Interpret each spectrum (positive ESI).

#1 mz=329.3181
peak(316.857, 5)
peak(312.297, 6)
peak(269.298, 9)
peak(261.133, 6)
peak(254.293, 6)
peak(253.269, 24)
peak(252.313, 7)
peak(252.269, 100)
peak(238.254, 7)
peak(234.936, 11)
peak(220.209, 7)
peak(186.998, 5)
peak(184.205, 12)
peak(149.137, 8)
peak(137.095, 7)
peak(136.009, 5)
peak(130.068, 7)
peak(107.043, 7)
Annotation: Tentative composition C19H41N2O2+. This scan alone may not settle the call. Observed at 273 s.
Peaks:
- 137.095 C9H13O+
- 184.205 C12H26N+
- 238.254 C16H32N+ (loss of C3H9NO2)
- 252.269 C17H34N+ (loss of C2H7NO2)

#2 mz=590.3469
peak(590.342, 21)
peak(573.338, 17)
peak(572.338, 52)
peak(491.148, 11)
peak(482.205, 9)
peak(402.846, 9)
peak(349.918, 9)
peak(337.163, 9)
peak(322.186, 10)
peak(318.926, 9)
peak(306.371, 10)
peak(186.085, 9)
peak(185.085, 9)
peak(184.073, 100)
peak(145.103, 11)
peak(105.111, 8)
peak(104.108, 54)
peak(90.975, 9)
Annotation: Tentative composition C29H53NO9P+. Observed at 315 s.
Peaks:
- 104.108 C5H14NO+
- 184.073 C5H15NO4P+
- 337.163 C18H25O6+
- 572.338 C29H51NO8P+ (loss of H2O)
- 590.342 C29H53NO9P+ precursor

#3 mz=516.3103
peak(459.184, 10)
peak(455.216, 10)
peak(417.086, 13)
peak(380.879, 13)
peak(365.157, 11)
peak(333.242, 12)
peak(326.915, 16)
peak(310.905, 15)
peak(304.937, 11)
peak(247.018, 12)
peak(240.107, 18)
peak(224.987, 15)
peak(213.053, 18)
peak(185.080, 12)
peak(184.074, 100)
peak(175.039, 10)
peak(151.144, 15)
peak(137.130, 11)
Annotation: Tentative composition C26H47NO7P+. This scan alone may not settle the call. Observed at 332 s.

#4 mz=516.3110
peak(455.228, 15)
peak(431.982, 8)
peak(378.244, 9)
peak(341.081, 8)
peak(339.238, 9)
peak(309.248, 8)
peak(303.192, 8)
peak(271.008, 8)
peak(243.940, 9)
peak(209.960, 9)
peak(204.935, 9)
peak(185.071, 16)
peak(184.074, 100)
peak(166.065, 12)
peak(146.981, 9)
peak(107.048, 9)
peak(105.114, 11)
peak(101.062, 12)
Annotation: A weak lead: LPC 18:4, C26H46NO7P, [M+H]+. Observed at 336 s.
Peaks:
- 107.048 C7H7O+
- 166.065 C12H8N+
- 303.192 C19H27O3+

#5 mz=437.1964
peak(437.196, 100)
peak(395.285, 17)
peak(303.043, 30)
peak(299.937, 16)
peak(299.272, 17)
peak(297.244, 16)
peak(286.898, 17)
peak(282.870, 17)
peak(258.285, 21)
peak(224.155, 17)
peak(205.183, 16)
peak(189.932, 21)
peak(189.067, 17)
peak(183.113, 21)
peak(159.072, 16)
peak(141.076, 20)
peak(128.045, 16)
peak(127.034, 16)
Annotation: Tentative composition C24H30NaO6+. This ion alone may not settle the call. Some main peaks are unassigned, so the spectrum may be mixed. Observed at 341 s.

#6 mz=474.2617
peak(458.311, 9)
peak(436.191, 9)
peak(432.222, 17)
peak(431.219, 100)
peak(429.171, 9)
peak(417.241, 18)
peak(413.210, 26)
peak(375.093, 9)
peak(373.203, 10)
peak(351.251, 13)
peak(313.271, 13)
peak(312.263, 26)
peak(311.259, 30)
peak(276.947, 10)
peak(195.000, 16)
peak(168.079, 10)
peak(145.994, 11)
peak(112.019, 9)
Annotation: Probably LPE 16:1, C21H42NO7P, as [M+Na]+. Observed at 351 s.
Peaks:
- 311.259 C19H35O3+
- 313.271 C19H37O3+
- 351.251 C19H36NaO4+
- 413.210 C19H35NaO6P+ (loss of C2H7NO)
- 431.219 C19H37NaO7P+ (loss of C2H5N)

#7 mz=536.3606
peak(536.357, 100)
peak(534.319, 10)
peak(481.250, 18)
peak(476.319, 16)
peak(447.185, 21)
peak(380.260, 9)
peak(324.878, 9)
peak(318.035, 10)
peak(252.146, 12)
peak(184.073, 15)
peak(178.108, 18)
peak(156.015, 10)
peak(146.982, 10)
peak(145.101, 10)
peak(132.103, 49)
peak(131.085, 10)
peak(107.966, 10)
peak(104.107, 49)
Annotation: Tentative composition C30H50NO7+. This scan alone may not settle the call. Observed at 351 s.

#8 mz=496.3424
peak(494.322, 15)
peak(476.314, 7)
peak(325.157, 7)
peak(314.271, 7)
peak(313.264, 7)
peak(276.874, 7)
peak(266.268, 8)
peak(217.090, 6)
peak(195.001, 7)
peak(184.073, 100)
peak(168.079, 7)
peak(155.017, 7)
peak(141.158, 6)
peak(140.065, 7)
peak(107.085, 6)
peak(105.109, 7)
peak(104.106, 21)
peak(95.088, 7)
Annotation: Tentative composition C24H51NO7P+. Observed at 360 s.
Peaks:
- 104.106 C5H14NO+
- 107.085 C8H11+
- 314.271 C18H36NO3+

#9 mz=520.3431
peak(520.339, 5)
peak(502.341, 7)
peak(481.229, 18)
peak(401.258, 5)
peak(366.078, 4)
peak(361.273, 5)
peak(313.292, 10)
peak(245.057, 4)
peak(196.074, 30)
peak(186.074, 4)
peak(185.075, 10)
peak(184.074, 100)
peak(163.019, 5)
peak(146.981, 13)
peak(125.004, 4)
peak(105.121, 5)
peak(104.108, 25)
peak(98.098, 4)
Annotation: A weak lead: LPC 18:2, C26H50NO7P, [M+H]+. Observed at 364 s.
Peaks:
- 104.108 C5H14NO+
- 186.074 C8H12NO4+
- 313.292 C23H37+
- 361.273 C23H37O3+
- 520.339 C26H51NO7P+ precursor

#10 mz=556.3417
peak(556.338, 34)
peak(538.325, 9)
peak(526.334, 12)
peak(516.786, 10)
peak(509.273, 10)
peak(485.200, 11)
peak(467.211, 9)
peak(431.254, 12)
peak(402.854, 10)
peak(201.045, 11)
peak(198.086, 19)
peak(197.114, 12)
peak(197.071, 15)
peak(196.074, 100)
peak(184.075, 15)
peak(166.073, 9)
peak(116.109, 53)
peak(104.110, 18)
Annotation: Tentative composition C29H51NO7P+. Observed at 366 s.
Peaks:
- 198.086 C6H17NO4P+
- 431.254 C22H40O6P+
- 526.334 C28H49NO6P+ (loss of CH2O)
- 538.325 C29H49NO6P+ (loss of H2O)
- 556.338 C29H51NO7P+ precursor

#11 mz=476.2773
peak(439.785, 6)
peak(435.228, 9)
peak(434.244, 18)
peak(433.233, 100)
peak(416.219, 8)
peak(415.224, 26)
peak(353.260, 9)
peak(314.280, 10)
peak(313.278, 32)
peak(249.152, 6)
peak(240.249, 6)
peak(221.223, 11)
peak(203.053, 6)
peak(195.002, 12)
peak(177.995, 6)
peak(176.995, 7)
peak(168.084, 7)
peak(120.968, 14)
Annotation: A weak lead: LPE 16:0, C21H44NO7P, [M+Na]+. Observed at 372 s.
Peaks:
- 120.968 C2H2O4P+
- 195.002 C3H9NaO6P+
- 415.224 C19H37NaO6P+ (loss of C2H7NO)
- 416.219 C18H36NNaO6P+ (loss of C3H8O)
- 433.233 C19H39NaO7P+ (loss of C2H5N)

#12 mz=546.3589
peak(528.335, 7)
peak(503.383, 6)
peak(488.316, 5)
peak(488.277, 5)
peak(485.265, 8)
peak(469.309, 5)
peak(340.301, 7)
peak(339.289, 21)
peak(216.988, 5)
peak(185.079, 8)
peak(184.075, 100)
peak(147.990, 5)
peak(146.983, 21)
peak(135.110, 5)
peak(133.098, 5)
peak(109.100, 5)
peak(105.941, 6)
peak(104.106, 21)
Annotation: Probably LPC 20:3, C28H52NO7P, as [M+H]+. Observed at 378 s.
Peaks:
- 104.106 C5H14NO+
- 109.100 C8H13+
- 146.983 C4H4O4P+
- 216.988 C7H6O6P+
- 339.289 C21H39O3+
- 469.309 C26H46O5P+ (loss of C2H7NO2)
- 488.277 C24H43NO7P+ (loss of C4H10)
- 488.316 C25H47NO6P+ (loss of C3H6O)

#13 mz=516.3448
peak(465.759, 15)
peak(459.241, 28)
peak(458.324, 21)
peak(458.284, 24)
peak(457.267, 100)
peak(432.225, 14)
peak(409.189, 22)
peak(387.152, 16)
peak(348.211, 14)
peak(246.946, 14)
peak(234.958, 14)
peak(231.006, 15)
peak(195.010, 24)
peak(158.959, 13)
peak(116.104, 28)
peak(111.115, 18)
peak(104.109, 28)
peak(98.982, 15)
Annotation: Tentative composition C25H52NNaO6P+. This scan alone may not settle the call. Some main peaks are unassigned, so the spectrum may be mixed. Observed at 378 s.

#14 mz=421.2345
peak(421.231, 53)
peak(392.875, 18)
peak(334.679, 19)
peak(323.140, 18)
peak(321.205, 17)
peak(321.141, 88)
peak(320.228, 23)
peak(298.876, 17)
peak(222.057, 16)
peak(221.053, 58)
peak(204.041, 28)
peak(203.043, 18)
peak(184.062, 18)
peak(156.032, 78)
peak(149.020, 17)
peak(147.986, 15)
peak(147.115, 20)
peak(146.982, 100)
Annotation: [M+Na]+ of C18H39O7P; best candidate, uncertain: Tri(butoxyethyl)phosphate, CCCCOCCOP(=O)(OCCOCCCC)OCCOCCCC. Observed at 395 s.
Candidates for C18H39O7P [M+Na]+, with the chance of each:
- Tri(butoxyethyl)phosphate, CCCCOCCOP(=O)(OCCOCCCC)OCCOCCCC 61%
- something else 39%
Peaks:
- 146.982 C2H5NaO4P+
- 203.043 C6H13NaO4P+
- 321.141 C12H27NaO6P+
- 421.231 C18H39NaO7P+ precursor

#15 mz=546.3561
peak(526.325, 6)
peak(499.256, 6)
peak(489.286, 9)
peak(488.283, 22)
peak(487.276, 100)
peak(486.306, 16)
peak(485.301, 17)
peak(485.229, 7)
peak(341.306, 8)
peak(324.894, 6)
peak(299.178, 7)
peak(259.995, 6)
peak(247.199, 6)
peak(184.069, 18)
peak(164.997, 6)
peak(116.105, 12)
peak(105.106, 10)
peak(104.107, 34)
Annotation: A weak lead: LPC 18:0, C26H54NO7P, [M+Na]+. Observed at 410 s.
Peaks:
- 104.107 C5H14NO+
- 116.105 C6H14NO+
- 485.301 C24H47NaO6P+ (loss of C2H7NO)
- 487.276 C23H45NaO7P+ (loss of C3H9N)

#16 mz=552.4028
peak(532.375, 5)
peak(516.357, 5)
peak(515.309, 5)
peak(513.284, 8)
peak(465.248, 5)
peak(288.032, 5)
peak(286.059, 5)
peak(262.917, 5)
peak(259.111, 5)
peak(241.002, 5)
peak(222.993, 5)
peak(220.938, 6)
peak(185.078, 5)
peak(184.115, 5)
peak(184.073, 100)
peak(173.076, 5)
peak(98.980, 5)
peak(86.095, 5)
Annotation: Likely formula C28H58NO7P ([M+H]+, ion C28H59NO7P+). Likely class: Glycerophospholipids. Observed at 412 s.
Peaks:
- 86.095 C5H12N+

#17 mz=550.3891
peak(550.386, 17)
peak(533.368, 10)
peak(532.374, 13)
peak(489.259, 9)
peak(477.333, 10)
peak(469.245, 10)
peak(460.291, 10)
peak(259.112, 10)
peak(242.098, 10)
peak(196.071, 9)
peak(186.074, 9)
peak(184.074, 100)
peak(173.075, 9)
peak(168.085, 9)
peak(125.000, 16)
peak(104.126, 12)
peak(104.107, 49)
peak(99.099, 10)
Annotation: Probably LPC 20:1, C28H56NO7P, as [M+H]+. Observed at 422 s.
Peaks:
- 104.107 C5H14NO+
- 125.000 C2H6O4P+
- 186.074 C8H12NO4+
- 196.071 C6H15NO4P+
- 477.333 C25H50O6P+ (loss of C3H7NO)
- 532.374 C28H55NO6P+ (loss of H2O)
- 550.386 C28H57NO7P+ precursor

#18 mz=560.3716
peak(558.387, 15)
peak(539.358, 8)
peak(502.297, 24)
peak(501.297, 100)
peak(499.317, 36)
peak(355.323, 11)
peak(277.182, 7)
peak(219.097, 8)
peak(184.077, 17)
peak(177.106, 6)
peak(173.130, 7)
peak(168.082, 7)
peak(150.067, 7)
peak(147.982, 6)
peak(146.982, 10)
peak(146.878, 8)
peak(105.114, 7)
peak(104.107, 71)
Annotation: A weak lead: LPC 19:0, C27H56NO7P, [M+Na]+. Observed at 427 s.
Peaks:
- 104.107 C5H14NO+
- 168.082 C12H10N+
- 184.077 C12H10NO+
- 499.317 C25H49NaO6P+ (loss of C2H7NO)
- 501.297 C24H47NaO7P+ (loss of C3H9N)

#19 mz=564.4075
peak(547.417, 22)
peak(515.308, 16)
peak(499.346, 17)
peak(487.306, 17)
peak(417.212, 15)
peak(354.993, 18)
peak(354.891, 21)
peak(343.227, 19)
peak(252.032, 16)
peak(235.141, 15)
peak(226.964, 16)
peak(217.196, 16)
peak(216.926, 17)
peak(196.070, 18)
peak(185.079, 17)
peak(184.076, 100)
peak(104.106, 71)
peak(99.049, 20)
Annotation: Ion formula C29H59NO7P+; adduct and structure open. This scan alone may not settle the call. Observed at 434 s.

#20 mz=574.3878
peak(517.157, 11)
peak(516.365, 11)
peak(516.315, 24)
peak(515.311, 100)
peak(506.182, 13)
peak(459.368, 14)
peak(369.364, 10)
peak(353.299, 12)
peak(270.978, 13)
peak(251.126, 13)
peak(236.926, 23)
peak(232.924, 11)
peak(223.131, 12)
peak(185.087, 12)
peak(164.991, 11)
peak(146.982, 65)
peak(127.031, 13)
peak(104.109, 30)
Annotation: A weak lead: LPC 20:0, C28H58NO7P, [M+Na]+. Observed at 438 s.
Peaks:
- 146.982 C2H5NaO4P+
- 164.991 C2H7NaO5P+
- 515.311 C25H49NaO7P+ (loss of C3H9N)

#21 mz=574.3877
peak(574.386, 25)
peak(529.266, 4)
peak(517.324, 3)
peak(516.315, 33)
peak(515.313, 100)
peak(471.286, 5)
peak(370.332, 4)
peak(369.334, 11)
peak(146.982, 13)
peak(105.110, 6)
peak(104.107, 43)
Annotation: Likely formula C28H58NO7P ([M+Na]+, ion C28H58NNaO7P+). Likely class: Glycerophospholipids. Observed at 441 s.
Peaks:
- 104.107 C5H14NO+
- 369.334 C23H45O3+
- 370.332 C22H44NO3+
- 471.286 C23H45NaO6P+
- 515.313 C25H49NaO7P+ (loss of C3H9N)
- 574.386 C28H58NNaO7P+ precursor

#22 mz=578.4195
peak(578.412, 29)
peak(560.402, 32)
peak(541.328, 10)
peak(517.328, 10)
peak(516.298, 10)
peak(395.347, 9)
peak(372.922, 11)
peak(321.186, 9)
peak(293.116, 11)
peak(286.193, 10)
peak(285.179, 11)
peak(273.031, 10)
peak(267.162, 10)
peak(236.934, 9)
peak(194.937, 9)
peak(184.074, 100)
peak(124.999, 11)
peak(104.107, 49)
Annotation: Probably LPC 22:1, C30H60NO7P, as [M+H]+. Observed at 453 s.
Peaks:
- 104.107 C5H14NO+
- 124.999 C2H6O4P+
- 560.402 C30H59NO6P+ (loss of H2O)
- 578.412 C30H61NO7P+ precursor

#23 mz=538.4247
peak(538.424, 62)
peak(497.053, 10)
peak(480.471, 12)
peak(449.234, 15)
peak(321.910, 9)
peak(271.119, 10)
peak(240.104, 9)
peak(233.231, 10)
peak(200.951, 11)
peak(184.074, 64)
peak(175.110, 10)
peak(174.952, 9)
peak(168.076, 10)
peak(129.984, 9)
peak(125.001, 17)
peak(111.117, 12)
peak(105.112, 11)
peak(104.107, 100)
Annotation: Tentative composition C28H61NO6P+. Observed at 457 s.
Candidates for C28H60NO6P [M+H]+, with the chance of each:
- CCCCCCCCCCCCCCCCCCOCC(COP(=O)([O-])OCC[N+](C)(C)C)OCC 21%
- something else 79%
Peaks:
- 104.107 C5H14NO+
- 111.117 C8H15+
- 125.001 C2H6O4P+
- 168.076 C5H15NO3P+
- 175.110 C12H15O+
- 538.424 C28H61NO6P+ precursor

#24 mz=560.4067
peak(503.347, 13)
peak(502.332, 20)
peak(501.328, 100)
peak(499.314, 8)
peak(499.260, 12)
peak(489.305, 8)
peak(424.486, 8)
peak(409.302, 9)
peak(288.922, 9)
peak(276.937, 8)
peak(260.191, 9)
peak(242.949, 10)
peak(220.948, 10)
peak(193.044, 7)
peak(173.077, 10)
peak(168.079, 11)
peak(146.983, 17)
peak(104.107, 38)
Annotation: A weak lead: LPC O-20:0, C28H60NO6P, [M+Na]+. Observed at 457 s.
Peaks:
- 104.107 C5H14NO+
- 501.328 C25H51NaO6P+ (loss of C3H9N)
- 503.347 C25H53NaO6P+ (loss of C3H7N)

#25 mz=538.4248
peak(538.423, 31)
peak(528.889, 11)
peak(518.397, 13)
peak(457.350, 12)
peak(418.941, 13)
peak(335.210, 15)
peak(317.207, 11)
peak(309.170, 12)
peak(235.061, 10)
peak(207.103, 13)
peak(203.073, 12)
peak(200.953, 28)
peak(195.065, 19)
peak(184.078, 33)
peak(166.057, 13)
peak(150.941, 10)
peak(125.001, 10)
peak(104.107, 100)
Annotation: A weak lead: LPC O-20:0, C28H60NO6P, [M+H]+. Observed at 460 s.

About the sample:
Organism listed for the study: Scleractinia
Mass spectrometer: maXis
Preparation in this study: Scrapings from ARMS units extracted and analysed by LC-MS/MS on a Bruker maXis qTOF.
Material: ARMS unit scrapings
Setting: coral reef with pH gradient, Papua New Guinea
Method: maXis qTOF LC-MS
Dataset: Papua New Guinea pH gradient ARMS
